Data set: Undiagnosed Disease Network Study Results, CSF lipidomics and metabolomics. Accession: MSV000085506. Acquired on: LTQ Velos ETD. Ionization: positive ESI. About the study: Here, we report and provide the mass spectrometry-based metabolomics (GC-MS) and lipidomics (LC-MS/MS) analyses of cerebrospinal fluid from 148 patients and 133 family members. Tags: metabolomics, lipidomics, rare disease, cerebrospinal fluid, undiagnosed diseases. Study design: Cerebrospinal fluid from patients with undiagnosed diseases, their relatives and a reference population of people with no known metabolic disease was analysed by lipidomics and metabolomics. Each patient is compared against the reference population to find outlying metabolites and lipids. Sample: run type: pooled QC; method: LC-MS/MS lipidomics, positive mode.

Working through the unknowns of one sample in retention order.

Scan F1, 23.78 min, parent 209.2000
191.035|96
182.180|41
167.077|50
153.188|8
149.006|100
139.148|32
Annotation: Best ion formula, uncertain: C13H25N2+. A better scan would help confirm this. Much of the strong signal is not assigned to this ion.

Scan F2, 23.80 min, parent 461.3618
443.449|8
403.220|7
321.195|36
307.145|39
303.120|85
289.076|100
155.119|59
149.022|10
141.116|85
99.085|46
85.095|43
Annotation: Best ion formula, uncertain: C29H49O4+. A better scan would help confirm this. Much of the strong signal is not assigned to this ion.

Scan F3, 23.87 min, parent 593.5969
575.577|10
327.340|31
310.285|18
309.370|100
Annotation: Best ion formula, uncertain: C38H77N2O2+. A better scan would help confirm this. Much of the strong signal is not assigned to this ion.

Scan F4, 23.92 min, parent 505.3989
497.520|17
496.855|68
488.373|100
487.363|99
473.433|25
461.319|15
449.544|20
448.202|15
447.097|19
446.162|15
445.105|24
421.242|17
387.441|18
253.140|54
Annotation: Best ion formula, uncertain: C30H53N2O4+. A better scan would help confirm this.

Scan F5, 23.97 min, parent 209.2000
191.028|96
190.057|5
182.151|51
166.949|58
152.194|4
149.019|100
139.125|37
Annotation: The ion is C13H25N2+. A better scan would help confirm this. Much of the strong signal is not assigned to this ion.

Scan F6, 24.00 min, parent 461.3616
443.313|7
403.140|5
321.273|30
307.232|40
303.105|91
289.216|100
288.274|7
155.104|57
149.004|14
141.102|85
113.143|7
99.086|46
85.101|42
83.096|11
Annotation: Best ion formula, uncertain: C29H49O4+. A better scan would help confirm this. Much of the strong signal is not assigned to this ion.

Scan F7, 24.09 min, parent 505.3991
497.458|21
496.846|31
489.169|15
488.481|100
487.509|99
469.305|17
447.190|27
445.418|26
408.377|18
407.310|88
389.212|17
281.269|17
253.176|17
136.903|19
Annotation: Best ion formula, uncertain: C30H53N2O4+. A better scan would help confirm this. Much of the strong signal is not assigned to this ion.

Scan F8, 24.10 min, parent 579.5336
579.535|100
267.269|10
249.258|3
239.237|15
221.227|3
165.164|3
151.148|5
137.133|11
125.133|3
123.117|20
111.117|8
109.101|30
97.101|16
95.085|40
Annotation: Best ion formula, uncertain: C37H71O4+.
Annotated peaks: 95.085 = C7H11+; 97.101 = C7H13+; 109.101 = C8H13+; 111.117 = C8H15+; 123.117 = C9H15+; 125.133 = C9H17+; 137.133 = C10H17+; 151.148 = C11H19+; 165.164 = C12H21+; 221.227 = C16H29+; 239.237 = C16H31O+; 249.258 = C18H33+; 267.269 = C18H35O+; 579.535 = C37H71O4+ (precursor)

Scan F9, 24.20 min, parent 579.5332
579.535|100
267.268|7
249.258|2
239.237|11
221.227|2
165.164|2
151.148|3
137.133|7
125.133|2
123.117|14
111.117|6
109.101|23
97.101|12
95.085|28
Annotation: Best ion formula, uncertain: C37H71O4+.
Annotated peaks: 95.085 = C7H11+; 97.101 = C7H13+; 109.101 = C8H13+; 111.117 = C8H15+; 123.117 = C9H15+; 125.133 = C9H17+; 137.133 = C10H17+; 151.148 = C11H19+; 165.164 = C12H21+; 221.227 = C16H29+; 239.237 = C16H31O+; 249.258 = C18H33+; 267.268 = C18H35O+; 579.535 = C37H71O4+ (precursor)

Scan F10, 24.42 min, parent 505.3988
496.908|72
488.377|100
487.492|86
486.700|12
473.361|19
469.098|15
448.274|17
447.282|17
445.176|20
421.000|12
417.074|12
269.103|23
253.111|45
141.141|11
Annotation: Best ion formula, uncertain: C30H53N2O4+. A better scan would help confirm this.

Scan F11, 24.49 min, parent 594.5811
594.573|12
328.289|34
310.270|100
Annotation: The ion is C38H76NO3+. A better scan would help confirm this. Much of the strong signal is not assigned to this ion.

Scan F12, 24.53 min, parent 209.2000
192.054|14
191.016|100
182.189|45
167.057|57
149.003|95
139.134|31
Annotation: Best ion formula, uncertain: C13H25N2+. A better scan would help confirm this. Much of the strong signal is not assigned to this ion.

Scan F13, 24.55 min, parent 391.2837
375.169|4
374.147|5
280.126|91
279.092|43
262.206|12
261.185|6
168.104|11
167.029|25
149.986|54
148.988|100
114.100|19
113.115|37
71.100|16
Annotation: Best ion formula, uncertain: C24H39O4+. A better scan would help confirm this. Much of the strong signal is not assigned to this ion.

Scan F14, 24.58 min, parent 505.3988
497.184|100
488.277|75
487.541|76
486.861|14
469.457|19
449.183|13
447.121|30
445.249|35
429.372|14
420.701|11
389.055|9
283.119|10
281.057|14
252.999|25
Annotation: Best ion formula, uncertain: C30H53N2O4+. A better scan would help confirm this. Much of the strong signal is not assigned to this ion.

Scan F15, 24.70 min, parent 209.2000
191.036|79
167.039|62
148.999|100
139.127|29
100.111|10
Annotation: The ion is C13H25N2+. A better scan would help confirm this. Much of the strong signal is not assigned to this ion.

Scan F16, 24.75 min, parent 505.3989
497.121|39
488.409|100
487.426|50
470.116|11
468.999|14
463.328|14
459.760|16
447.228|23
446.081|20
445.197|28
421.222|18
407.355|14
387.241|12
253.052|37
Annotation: Best ion formula, uncertain: C30H53N2O4+. A better scan would help confirm this. Much of the strong signal is not assigned to this ion.

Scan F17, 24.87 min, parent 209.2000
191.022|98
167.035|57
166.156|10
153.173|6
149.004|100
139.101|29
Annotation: Best ion formula, uncertain: C13H25N2+. A better scan would help confirm this. Much of the strong signal is not assigned to this ion.

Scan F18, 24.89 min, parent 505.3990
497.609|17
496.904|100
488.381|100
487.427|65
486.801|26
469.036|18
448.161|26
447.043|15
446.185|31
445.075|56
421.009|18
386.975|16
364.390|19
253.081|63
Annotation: Best ion formula, uncertain: C30H53N2O4+. A better scan would help confirm this. Much of the strong signal is not assigned to this ion.

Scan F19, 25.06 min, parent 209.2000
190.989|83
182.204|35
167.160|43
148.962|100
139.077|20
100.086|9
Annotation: Best ion formula, uncertain: C13H25N2+. A better scan would help confirm this. Much of the strong signal is not assigned to this ion.

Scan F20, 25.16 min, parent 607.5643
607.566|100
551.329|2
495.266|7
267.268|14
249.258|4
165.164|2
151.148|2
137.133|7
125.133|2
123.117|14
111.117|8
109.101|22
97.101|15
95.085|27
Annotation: The ion is C39H75O4+.
Annotated peaks: 95.085 = C7H11+; 97.101 = C7H13+; 109.101 = C8H13+; 111.117 = C8H15+; 123.117 = C9H15+; 125.133 = C9H17+; 137.133 = C10H17+; 151.148 = C11H19+; 165.164 = C12H21+; 249.258 = C18H33+; 267.268 = C18H35O+; 607.566 = C39H75O4+ (precursor)

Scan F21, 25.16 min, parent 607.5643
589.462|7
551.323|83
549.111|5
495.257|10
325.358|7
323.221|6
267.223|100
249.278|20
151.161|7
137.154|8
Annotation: The ion is C39H75O4+. A better scan would help confirm this.

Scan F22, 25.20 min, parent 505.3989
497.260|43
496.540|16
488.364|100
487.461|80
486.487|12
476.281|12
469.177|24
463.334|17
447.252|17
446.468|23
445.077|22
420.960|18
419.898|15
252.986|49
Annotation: Best ion formula, uncertain: C30H53N2O4+. A better scan would help confirm this.

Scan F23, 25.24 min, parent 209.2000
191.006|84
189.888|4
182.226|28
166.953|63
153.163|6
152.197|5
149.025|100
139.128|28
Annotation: Best ion formula, uncertain: C13H25N2+. A better scan would help confirm this. Much of the strong signal is not assigned to this ion.

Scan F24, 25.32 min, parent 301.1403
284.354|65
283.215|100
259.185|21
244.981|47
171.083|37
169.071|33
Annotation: Best ion formula, uncertain: C16H22NaO4+. A better scan would help confirm this.

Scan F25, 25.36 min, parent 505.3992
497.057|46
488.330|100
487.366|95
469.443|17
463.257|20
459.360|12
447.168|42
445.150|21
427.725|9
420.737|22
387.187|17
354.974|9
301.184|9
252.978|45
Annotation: Best ion formula, uncertain: C30H53N2O4+. A better scan would help confirm this.

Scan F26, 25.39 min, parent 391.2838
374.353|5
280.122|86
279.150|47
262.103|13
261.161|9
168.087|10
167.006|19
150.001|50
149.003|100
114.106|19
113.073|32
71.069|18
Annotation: Best ion formula, uncertain: C24H39O4+. A better scan would help confirm this. Much of the strong signal is not assigned to this ion.

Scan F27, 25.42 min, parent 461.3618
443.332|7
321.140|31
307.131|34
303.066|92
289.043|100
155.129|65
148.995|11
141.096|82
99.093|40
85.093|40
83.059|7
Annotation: The ion is C29H49O4+. A better scan would help confirm this. Much of the strong signal is not assigned to this ion.

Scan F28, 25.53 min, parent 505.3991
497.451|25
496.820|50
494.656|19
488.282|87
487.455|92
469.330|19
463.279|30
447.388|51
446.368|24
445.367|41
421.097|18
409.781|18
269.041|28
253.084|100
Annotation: Best ion formula, uncertain: C30H53N2O4+. A better scan would help confirm this.

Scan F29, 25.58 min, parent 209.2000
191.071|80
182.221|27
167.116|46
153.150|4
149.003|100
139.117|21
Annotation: Best ion formula, uncertain: C13H25N2+. A better scan would help confirm this. Much of the strong signal is not assigned to this ion.
